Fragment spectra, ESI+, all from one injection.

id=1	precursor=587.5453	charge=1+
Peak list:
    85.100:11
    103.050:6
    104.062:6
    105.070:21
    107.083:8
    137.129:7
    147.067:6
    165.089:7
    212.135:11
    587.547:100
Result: [M+Na]+ of C36H72N2O2; a weak lead is N-[2-(hexadecanoylamino)ethyl]octadecanamide, CCCCCCCCCCCCCCCCCC(=O)NCCNC(=O)CCCCCCCCCCCCCCC or something close to it. This ion alone may not settle the call. RT 307 s.
Assigned peaks: 587.547 C36H72N2NaO2+ precursor | 165.089 C8H14NaO2+ | 105.070 C8H9+ | 103.050 C3H7N2O2+ | 85.100 C6H13+

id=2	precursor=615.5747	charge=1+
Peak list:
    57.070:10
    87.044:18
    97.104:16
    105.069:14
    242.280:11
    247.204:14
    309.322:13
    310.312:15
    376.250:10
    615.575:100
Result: Low-mass fragments fit 87.044 C4H7O2+, 57.070 C4H9+. RT 308 s.

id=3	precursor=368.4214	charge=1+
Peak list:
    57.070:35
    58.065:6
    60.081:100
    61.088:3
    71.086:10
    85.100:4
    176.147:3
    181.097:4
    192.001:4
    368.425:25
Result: Likely docosyl(trimethyl)azanium, CCCCCCCCCCCCCCCCCCCCCC[N+](C)(C)C or a close isomer (C25H54N, [M]+). Class: Organonitrogen compounds. RT 312 s.
Candidates for C25H54N [M]+, with the chance of each: docosyl(trimethyl)azanium, CCCCCCCCCCCCCCCCCCCCCC[N+](C)(C)C: 0.77 | not listed: 0.23
Assigned peaks: 368.425 C25H54N+ precursor | 85.100 C6H13+ | 71.086 C5H11+ | 60.081 C3H10N+ | 58.065 C3H8N+ | 57.070 C4H9+

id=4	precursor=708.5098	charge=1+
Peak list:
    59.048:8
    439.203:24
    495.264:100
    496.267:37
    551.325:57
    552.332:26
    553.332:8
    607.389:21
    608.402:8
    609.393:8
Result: Low-mass fragments fit 59.048 C3H7O+. RT 317 s.

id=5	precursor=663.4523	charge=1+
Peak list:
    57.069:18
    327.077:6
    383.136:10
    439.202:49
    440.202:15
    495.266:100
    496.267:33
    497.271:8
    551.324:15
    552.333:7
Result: Likely Tris(2,4-di-tert-butylphenyl)phosphate, CC(C)(C)c1ccc(OP(=O)(Oc2ccc(C(C)(C)C)cc2C(C)(C)C)Oc2ccc(C(C)(C)C)cc2C(C)(C)C)c(C(C)(C)C)c1 (C42H63O4P, [M+H]+). Class: Organic phosphoric acids and derivatives. RT 318 s.
Candidates for C42H63O4P [M+H]+, with the chance of each: Tris(2,4-di-tert-butylphenyl)phosphate, CC(C)(C)c1ccc(OP(=O)(Oc2ccc(C(C)(C)C)cc2C(C)(C)C)Oc2ccc(C(C)(C)C)cc2C(C)(C)C)c(C(C)(C)C)c1: 0.81 | not listed: 0.19
Assigned peaks: 551.324 C34H48O4P+ | 495.266 C30H40O4P+ | 439.202 C26H32O4P+ | 327.077 C18H16O4P+ | 57.069 C4H9+

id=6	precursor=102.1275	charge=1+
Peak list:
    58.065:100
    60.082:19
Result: Likely formula C6H15N ([M+H]+, ion C6H16N+). Class: Organonitrogen compounds. A better scan would help confirm this. RT 332 s.
Candidates for C6H15N [M+H]+, with the chance of each: Triethylamine, CCN(CC)CC: 0.31 | 4-methylpentan-1-amine, CC(C)CCCN: 0.13 | 1,3-Dimethylbutylamine, CC(C)CC(C)N: 0.09 | not listed: 0.47
Assigned peaks: 60.082 C3H10N+ (loss of C3H6) | 58.065 C3H8N+ (loss of C3H8)

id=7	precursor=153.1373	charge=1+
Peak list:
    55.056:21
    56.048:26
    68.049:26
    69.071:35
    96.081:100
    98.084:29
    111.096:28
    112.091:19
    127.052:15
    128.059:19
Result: Composition C9H17N2+; not identified further. RT 336 s.

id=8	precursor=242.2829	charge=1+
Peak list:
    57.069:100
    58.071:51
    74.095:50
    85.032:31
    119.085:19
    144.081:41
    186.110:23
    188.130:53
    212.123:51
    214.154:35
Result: Composition C16H36N+; not identified further. Much of the strong signal is not assigned to this ion. RT 337 s.

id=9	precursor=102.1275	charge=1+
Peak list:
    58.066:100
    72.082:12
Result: Likely Triethylamine, CCN(CC)CC (C6H15N, [M+H]+). Class: Organonitrogen compounds. RT 346 s.
Candidates for C6H15N [M+H]+, with the chance of each: Triethylamine, CCN(CC)CC: 0.80 | not listed: 0.20
Assigned peaks: 58.066 C3H8N+ (loss of C3H8)

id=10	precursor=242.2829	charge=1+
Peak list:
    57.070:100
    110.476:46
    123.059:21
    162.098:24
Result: Composition C16H36N+; not identified further. Class: Organonitrogen compounds. RT 348 s.
Assigned peaks: 57.070 C4H9+

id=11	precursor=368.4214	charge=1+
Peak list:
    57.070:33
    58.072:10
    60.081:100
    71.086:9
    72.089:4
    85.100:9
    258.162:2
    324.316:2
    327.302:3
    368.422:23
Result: Likely docosyl(trimethyl)azanium, CCCCCCCCCCCCCCCCCCCCCC[N+](C)(C)C or a close isomer (C25H54N, [M]+). Class: Organonitrogen compounds. RT 351 s.
Candidates for C25H54N [M]+, with the chance of each: docosyl(trimethyl)azanium, CCCCCCCCCCCCCCCCCCCCCC[N+](C)(C)C: 0.76 | not listed: 0.24
Assigned peaks: 368.422 C25H54N+ precursor | 85.100 C6H13+ | 71.086 C5H11+ | 60.081 C3H10N+ | 57.070 C4H9+

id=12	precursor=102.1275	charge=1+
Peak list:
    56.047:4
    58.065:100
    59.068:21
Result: Likely formula C6H15N ([M+H]+, ion C6H16N+). Class: Organonitrogen compounds. RT 352 s.
Candidates for C6H15N [M+H]+, with the chance of each: Triethylamine, CCN(CC)CC: 0.38 | 1,3-Dimethylbutylamine, CC(C)CC(C)N: 0.09 | 4-methylpentan-1-amine, CC(C)CCCN: 0.07 | N,N-dimethylbutylamine, CCCCN(C)C: 0.07 | hexylamine, CCCCCCN: 0.04 | not listed: 0.35
Assigned peaks: 58.065 C3H8N+ (loss of C3H8)

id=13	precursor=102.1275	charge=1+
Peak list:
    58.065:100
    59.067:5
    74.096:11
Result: Likely Triethylamine, CCN(CC)CC (C6H15N, [M+H]+). Class: Organonitrogen compounds. RT 354 s.
Candidates for C6H15N [M+H]+, with the chance of each: Triethylamine, CCN(CC)CC: 0.75 | not listed: 0.25
Assigned peaks: 74.096 C4H12N+ (loss of C2H4) | 58.065 C3H8N+ (loss of C3H8)

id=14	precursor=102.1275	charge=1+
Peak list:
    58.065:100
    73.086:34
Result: Likely formula C6H15N ([M+H]+, ion C6H16N+). Class: Organonitrogen compounds. A better scan would help confirm this. RT 357 s.
Candidates for C6H15N [M+H]+, with the chance of each: Triethylamine, CCN(CC)CC: 0.35 | 1,3-Dimethylbutylamine, CC(C)CC(C)N: 0.11 | hexylamine, CCCCCCN: 0.10 | 4-methylpentan-1-amine, CC(C)CCCN: 0.04 | not listed: 0.40
Assigned peaks: 58.065 C3H8N+ (loss of C3H8)

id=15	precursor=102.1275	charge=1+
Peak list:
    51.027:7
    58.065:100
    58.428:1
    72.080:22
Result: Likely formula C6H15N ([M+H]+, ion C6H16N+). Class: Organonitrogen compounds. RT 358 s.
Candidates for C6H15N [M+H]+, with the chance of each: Triethylamine, CCN(CC)CC: 0.38 | 1,3-Dimethylbutylamine, CC(C)CC(C)N: 0.12 | hexylamine, CCCCCCN: 0.11 | 4-methylpentan-1-amine, CC(C)CCCN: 0.04 | not listed: 0.35
Assigned peaks: 72.080 C4H10N+ (loss of C2H6) | 58.065 C3H8N+ (loss of C3H8)

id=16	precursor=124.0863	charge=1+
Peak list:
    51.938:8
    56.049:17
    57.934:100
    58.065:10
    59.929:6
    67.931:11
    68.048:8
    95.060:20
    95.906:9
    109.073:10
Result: Tentative composition C6H10N3+. Much of the strong signal is not assigned to this ion. RT 362 s.

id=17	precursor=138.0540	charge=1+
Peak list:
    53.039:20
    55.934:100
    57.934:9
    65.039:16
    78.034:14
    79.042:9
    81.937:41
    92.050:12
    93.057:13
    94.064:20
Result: Composition C7H8NO2+; not identified further. Much of the strong signal is not assigned to this ion. RT 365 s.

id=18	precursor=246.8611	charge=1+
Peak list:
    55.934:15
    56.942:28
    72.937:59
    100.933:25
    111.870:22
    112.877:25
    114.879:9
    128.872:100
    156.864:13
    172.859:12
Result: Reads as inorganic or metal-containing ion. RT 373 s.

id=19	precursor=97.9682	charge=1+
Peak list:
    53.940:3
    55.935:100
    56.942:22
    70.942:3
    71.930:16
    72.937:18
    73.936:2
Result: Reads as inorganic or metal-containing ion. RT 379 s.

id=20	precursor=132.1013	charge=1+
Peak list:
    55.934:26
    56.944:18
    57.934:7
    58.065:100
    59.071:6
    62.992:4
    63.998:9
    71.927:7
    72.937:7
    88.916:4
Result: Likely formula C6H13NO2 ([M+H]+, ion C6H14NO2+). Class: Carboxylic acids and derivatives. RT 387 s.
Assigned peaks: 58.065 C3H8N+ (loss of C3H6O2)

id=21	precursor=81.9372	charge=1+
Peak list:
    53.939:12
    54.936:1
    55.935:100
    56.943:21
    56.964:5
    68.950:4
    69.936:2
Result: Reads as inorganic or metal-containing ion. RT 392 s.

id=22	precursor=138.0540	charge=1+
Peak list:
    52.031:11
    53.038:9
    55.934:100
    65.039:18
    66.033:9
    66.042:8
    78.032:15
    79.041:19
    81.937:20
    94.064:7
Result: Composition C7H8NO2+; not identified further. Much of the strong signal is not assigned to this ion. RT 397 s.

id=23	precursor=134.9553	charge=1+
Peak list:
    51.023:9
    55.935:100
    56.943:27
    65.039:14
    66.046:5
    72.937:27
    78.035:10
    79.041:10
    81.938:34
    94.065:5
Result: Likely iron adduct ion: FeC2H7OS+. RT 398 s.

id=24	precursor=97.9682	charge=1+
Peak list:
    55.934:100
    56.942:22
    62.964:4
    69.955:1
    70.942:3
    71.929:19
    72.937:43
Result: Reads as inorganic or metal-containing ion. RT 402 s.

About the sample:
Source given for the study: Marine sponges, algae and tunicates
Study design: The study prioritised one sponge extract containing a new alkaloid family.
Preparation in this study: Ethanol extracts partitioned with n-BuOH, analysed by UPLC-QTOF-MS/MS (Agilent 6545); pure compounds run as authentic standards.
Material: marine sponge n-BuOH extract
Method: UPLC-QTOF MS/MS, Agilent 6545
Extract: n-BuOH partition of EtOH extract
Study: Marine Specimens Lab
